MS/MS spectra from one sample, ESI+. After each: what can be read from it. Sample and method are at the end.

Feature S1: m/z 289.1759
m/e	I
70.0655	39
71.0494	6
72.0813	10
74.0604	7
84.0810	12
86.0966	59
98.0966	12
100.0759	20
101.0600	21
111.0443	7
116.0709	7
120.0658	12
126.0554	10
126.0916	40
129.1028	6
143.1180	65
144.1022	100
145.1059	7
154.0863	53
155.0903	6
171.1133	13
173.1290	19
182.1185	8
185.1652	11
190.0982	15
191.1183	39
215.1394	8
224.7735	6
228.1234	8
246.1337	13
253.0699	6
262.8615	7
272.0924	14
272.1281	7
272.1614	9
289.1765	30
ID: C13H25N2O5+; most likely C13H24N2O5 as [M+H]+. No structure assigned. This scan alone may not settle the call. RT 0.6 min.
Peak assignments: 70.0655 = C4H8N+; 71.0494 = C4H7O+; 72.0813 = C4H10N+; 74.0604 = C3H8NO+; 84.0810 = C5H10N+; 86.0966 = C5H12N+; 98.0966 = C6H12N+; 100.0759 = C5H10NO+; 101.0600 = C5H9O2+; 111.0443 = C6H7O2+; 116.0709 = C5H10NO2+; 120.0658 = C4H10NO3+; 126.0554 = C6H8NO2+; 126.0916 = C7H12NO+; 129.1028 = C6H13N2O+; 143.1180 = C7H15N2O+; 144.1022 = C7H14NO2+; 154.0863 = C8H12NO2+; 171.1133 = C8H15N2O2+; 173.1290 = C8H17N2O2+; 182.1185 = C10H16NO2+; 185.1652 = C10H21N2O+; 190.0982 = C12H14O2+•; 191.1183 = C11H15N2O+ loss of C2H10O4; 215.1394 = C10H19N2O3+ loss of C3H6O2; 228.1234 = C11H18NO4+ loss of C2H7NO; 246.1337 = C11H20NO5+ loss of C2H5N; 289.1765 = C13H25N2O5+ precursor

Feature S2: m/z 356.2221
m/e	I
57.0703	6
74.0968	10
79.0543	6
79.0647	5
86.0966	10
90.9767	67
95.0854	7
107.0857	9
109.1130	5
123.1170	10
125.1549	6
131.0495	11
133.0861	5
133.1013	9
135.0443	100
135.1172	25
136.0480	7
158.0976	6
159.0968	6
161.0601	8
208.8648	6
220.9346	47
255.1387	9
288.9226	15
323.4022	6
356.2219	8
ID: The ion is C22H30NO3+. This scan alone may not settle the call. RT 5.7 min.
Peak assignments: 57.0703 = C4H9+; 74.0968 = C4H12N+; 79.0543 = C6H7+; 86.0966 = C5H12N+; 95.0854 = C7H11+; 107.0857 = C8H11+; 123.1170 = C9H15+; 131.0495 = C9H7O+; 133.1013 = C10H13+; 135.0443 = C8H7O2+; 135.1172 = C10H15+; 158.0976 = C11H12N+; 161.0601 = C10H9O2+; 255.1387 = C17H19O2+; 356.2219 = C22H30NO3+ precursor

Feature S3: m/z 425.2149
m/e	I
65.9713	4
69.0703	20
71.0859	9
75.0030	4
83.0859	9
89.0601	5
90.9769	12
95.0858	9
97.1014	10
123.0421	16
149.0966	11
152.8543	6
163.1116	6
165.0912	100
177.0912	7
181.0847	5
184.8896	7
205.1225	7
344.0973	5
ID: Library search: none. Ranked ion formulas (unconfirmed): C20H34NaO8+, score 0.62. The first would be C20H34O8 as [M+Na]+. Under C20H34NaO8+: peaks explained: 205.1225 C13H17O2+, 181.0847 C8H14NaO3+, 177.0912 C11H13O2+, 165.0912 C10H13O2+, 163.1116 C11H15O+, 149.0966 C10H13O+, 123.0421 C5H8NaO2+, 97.1014 C7H13+, 95.0858 C7H11+, 89.0601 C4H9O2+, 83.0859 C6H11+, 71.0859 C5H11+, 69.0703 C5H9+. RT 6.8 min.

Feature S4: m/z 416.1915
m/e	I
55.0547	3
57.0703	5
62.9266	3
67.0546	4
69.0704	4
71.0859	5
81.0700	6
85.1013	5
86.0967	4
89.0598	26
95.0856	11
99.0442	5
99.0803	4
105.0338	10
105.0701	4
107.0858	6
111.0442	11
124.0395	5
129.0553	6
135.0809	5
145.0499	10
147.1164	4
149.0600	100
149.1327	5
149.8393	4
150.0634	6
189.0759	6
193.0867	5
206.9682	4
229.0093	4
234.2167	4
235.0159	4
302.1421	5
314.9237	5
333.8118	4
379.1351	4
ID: C19H30NO9+; most likely C19H26O9 as [M+NH4]+. No structure assigned. Class: Benzene and substituted derivatives. This scan alone may not settle the call. RT 3.8 min.
Peak assignments: 57.0703 = C4H9+; 67.0546 = C5H7+; 71.0859 = C5H11+; 81.0700 = C6H9+; 85.1013 = C6H13+; 89.0598 = C4H9O2+; 95.0856 = C7H11+; 99.0442 = C5H7O2+; 99.0803 = C6H11O+; 105.0338 = C7H5O+; 105.0701 = C8H9+; 107.0858 = C8H11+; 111.0442 = C6H7O2+; 129.0553 = C6H9O3+; 135.0809 = C9H11O+; 145.0499 = C6H9O4+; 149.0600 = C9H9O2+; 149.1327 = C11H17+; 189.0759 = C8H13O5+; 193.0867 = C11H13O3+

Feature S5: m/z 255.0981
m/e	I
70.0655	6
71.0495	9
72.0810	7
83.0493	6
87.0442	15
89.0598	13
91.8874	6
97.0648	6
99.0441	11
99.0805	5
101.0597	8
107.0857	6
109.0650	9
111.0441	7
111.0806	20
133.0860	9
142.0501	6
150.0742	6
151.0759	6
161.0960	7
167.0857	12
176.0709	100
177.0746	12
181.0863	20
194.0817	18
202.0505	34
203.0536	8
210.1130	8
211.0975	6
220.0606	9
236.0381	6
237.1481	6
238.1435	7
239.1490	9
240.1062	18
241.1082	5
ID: Best ion formula, uncertain: C11H15N2O5+. RT 2.6 min.
Peak assignments: 70.0655 = C4H8N+; 71.0495 = C4H7O+; 72.0810 = C4H10N+; 83.0493 = C5H7O+; 87.0442 = C4H7O2+; 89.0598 = C4H9O2+; 97.0648 = C6H9O+; 99.0441 = C5H7O2+; 99.0805 = C6H11O+; 101.0597 = C5H9O2+; 107.0857 = C8H11+; 109.0650 = C7H9O+; 111.0441 = C6H7O2+; 111.0806 = C7H11O+; 142.0501 = C6H8NO3+; 151.0759 = C9H11O2+; 176.0709 = C10H10NO2+ loss of CH5NO3; 181.0863 = C10H13O3+ loss of CH2N2O2; 194.0817 = C10H12NO3+ loss of CH3NO2; 202.0505 = C11H8NO3+ loss of 2 H2O + NH3; 220.0606 = C11H10NO4+ loss of H2O + NH3

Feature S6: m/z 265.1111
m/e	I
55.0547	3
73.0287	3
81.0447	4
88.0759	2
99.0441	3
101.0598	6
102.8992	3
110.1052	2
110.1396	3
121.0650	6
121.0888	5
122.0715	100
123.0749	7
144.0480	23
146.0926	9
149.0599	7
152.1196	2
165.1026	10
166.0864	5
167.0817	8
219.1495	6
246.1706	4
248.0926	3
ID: Best ion formula, uncertain: C12H17N4OS+. Class: Diazines. This scan alone may not settle the call. RT 1.1 min.
Peak assignments: 81.0447 = C4H5N2+; 121.0650 = C8H9O+; 122.0715 = C6H8N3+; 144.0480 = C6H10NOS+; 165.1026 = C9H13N2O+

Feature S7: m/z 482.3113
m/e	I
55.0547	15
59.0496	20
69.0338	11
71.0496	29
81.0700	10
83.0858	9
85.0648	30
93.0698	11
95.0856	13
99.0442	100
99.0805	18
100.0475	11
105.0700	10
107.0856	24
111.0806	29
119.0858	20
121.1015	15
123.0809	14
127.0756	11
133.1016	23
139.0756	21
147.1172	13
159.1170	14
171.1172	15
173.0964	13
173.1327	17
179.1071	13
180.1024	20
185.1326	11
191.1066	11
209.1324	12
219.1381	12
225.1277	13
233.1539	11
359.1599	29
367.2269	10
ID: The ion is C26H44NO7+. This scan alone may not settle the call. RT 3.6 min.
Peak assignments: 55.0547 = C4H7+; 59.0496 = C3H7O+; 69.0338 = C4H5O+; 71.0496 = C4H7O+; 81.0700 = C6H9+; 83.0858 = C6H11+; 85.0648 = C5H9O+; 93.0698 = C7H9+; 95.0856 = C7H11+; 99.0442 = C5H7O2+; 99.0805 = C6H11O+; 105.0700 = C8H9+; 107.0856 = C8H11+; 111.0806 = C7H11O+; 119.0858 = C9H11+; 121.1015 = C9H13+; 123.0809 = C8H11O+; 127.0756 = C7H11O2+; 133.1016 = C10H13+; 139.0756 = C8H11O2+; 147.1172 = C11H15+; 159.1170 = C12H15+; 171.1172 = C13H15+; 173.0964 = C12H13O+; 173.1327 = C13H17+; 179.1071 = C11H15O2+; 180.1024 = C10H14NO2+; 185.1326 = C14H17+; 191.1066 = C12H15O2+; 209.1324 = C16H17+; 219.1381 = C14H19O2+; 225.1277 = C16H17O+; 233.1539 = C15H21O2+; 367.2269 = C24H31O3+

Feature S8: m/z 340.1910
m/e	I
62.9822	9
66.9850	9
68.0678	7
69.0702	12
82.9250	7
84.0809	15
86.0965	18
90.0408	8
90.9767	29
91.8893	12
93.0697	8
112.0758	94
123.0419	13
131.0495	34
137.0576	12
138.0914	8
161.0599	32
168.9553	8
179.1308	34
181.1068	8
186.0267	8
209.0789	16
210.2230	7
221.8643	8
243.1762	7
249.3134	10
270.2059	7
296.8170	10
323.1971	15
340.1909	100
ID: Best ion formula, uncertain: C21H26NO3+. RT 5.4 min.
Peak assignments: 69.0702 = C5H9+; 84.0809 = C5H10N+; 86.0965 = C5H12N+; 93.0697 = C7H9+; 112.0758 = C6H10NO+; 131.0495 = C9H7O+; 138.0914 = C8H12NO+; 161.0599 = C10H9O2+; 179.1308 = C11H17NO+•; 340.1909 = C21H26NO3+ precursor

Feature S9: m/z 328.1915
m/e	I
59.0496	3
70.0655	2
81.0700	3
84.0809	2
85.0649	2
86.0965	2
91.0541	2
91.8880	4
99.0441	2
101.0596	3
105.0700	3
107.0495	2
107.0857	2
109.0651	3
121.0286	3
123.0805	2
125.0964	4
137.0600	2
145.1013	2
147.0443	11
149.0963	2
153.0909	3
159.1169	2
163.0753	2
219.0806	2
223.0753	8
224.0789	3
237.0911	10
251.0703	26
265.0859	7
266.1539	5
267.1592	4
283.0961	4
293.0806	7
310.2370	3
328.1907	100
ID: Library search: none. Formula: undetermined. Low-mass fragments fit 159.1169 C12H15+, 149.0963 C10H13O+, 145.1013 C11H13+, 137.0600 C8H9O2+, 125.0964 C8H13O+, 123.0805 C8H11O+, 109.0651 C7H9O+, 107.0857 C8H11+, 107.0495 C7H7O+, 105.0700 C8H9+, 101.0596 C5H9O2+, 99.0441 C5H7O2+, 91.0541 C7H7+, 86.0965 C5H12N+, 85.0649 C5H9O+, 84.0809 C5H10N+, 81.0700 C6H9+, 70.0655 C4H8N+, 59.0496 C3H7O+. RT 3.1 min.

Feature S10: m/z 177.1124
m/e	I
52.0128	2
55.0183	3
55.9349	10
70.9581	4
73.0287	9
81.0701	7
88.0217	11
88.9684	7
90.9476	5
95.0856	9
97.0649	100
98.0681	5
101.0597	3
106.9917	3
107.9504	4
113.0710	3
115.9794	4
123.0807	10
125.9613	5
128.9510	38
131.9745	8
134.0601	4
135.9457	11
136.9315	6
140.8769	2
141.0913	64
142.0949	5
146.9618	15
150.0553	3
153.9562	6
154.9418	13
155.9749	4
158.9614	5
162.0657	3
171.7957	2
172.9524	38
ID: C8H17O4+; most likely C8H16O4 as [M+H]+. No structure assigned. RT 0.7 min.
Peak assignments: 73.0287 = C3H5O2+; 81.0701 = C6H9+ loss of C2H8O4; 95.0856 = C7H11+ loss of CH6O4; 97.0649 = C6H9O+ loss of C2H8O3; 123.0807 = C8H11O+ loss of 3 H2O; 141.0913 = C8H13O2+ loss of 2 H2O
Candidates for C8H16O4 [M+H]+, with the chance of each: CC(O)C1(O)CCC(O)OC1C (in silico) 0.18; 2,3-Dihydropyrenophorolic acid, CC(O)CCC(O)CCC(=O)O 0.04; not listed 0.78

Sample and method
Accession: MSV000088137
